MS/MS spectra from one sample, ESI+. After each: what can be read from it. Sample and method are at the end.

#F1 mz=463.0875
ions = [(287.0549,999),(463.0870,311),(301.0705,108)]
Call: [M+H]+ of C21H18O12; a weak lead is Luteolin 7-glucuronide, O=C(O)C1OC(Oc2cc(O)c3c(=O)cc(-c4ccc(O)c(O)c4)oc3c2)C(O)C(O)C1O or something close to it. Elutes at 6.4 min.
Annotated peaks: 463.0870 = precursor; 301.0705 = C16H13O6+; 287.0549 = C15H11O6+
Candidates, with the chance of each: Luteolin 7-glucuronide, O=C(O)C1OC(Oc2cc(O)c3c(=O)cc(-c4ccc(O)c(O)c4)oc3c2)C(O)C(O)C1O as [M+H]+ 0.12; Scutellarein-7-glucuronide, O=C(O)C1OC(Oc2cc3oc(-c4ccc(O)cc4)cc(=O)c3c(O)c2O)C(O)C(O)C1O as [M+H]+ 0.12; O=C(O)C1OC(Oc2cc(O)c3cc(O)c(-c4ccc(O)c(O)c4)[o+]c3c2)C(O)C(O)C1O as [M]+ 0.08; O=C(O)C1OC(Oc2cc3c(O)cc(O)cc3[o+]c2-c2ccc(O)c(O)c2)C(O)C(O)C1O as [M]+ 0.05; not listed 0.63

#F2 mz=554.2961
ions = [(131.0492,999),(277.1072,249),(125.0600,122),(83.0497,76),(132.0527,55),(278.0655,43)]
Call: Ranked ion formulas (unconfirmed): C28H44NO10+ (score 0.80, explains 82%). Assuming C28H44NO10+: peaks explained: 278.0655 C13H12NO6+, 277.1072 C15H17O5+, 125.0600 C7H9O2+, 83.0497 C5H7O+. Elutes at 6.4 min.

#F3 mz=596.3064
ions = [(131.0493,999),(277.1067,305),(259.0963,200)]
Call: Ion formula probably C30H46NO11+. Elutes at 6.6 min.
Annotated peaks: 277.1067 = C15H17O5+; 259.0963 = C15H15O4+

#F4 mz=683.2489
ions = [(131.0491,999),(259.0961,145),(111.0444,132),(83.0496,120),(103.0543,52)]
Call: Ranked ion formulas (unconfirmed): C39H39O11+ (score 0.56, explains 89%). If right, neutral C39H38O11, [M+H]+. Assuming C39H39O11+: main product ions: 259.0961 C15H15O4+, 111.0444 C6H7O2+, 103.0543 C8H7+, 83.0496 C5H7O+. Elutes at 6.5 min.

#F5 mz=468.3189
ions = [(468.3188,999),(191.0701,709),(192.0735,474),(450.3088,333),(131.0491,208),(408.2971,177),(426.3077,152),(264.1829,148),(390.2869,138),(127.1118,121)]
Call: The ion is C30H43O4+. What was isolated is the M+1 isotope of that ion. Elutes at 6.7 min.

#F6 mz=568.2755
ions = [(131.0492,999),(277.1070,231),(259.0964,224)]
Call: Ranked ion formulas (unconfirmed): C28H42NO11+ (score 0.84, explains 100%). If right, neutral C28H38O11, [M+NH4]+. Assuming C28H42NO11+: assigned ions: 277.1070 C15H17O5+, 259.0964 C15H15O4+. Elutes at 6.4 min.

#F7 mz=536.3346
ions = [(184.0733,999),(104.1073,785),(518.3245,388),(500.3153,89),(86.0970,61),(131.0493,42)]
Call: Tentatively the lipid LPC 18:2;O (C26H50NO8P, [M+H]+). Elutes at 6.8 min.
Annotated peaks: 518.3245 = C26H49NO7P+ loss of H2O; 500.3153 = C26H47NO6P+ loss of 2 H2O; 184.0733 = C5H15NO4P+; 104.1073 = C5H14NO+; 86.0970 = C5H12N+

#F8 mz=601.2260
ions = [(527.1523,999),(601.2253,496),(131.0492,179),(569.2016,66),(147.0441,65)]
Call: Likely formula C29H38O12 ([M+Na]+, ion C29H38NaO12+). Elutes at 6.7 min.
Annotated peaks: 601.2253 = precursor; 569.2016 = C28H34NaO11+ loss of CH4O; 527.1523 = C25H28NaO11+ loss of C4H10O; 147.0441 = C9H7O2+

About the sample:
Organism: Veronicastrum virginicum
MS platform: Orbitrap Fusion
Setting: botanical garden, adult live plants
Material: flower
Project: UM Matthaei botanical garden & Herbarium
